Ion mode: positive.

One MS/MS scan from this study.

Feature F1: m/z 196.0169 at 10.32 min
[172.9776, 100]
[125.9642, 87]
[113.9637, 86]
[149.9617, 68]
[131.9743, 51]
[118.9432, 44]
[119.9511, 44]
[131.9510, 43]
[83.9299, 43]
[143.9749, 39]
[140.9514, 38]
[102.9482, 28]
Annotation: Reads as inorganic or metal-containing ion.
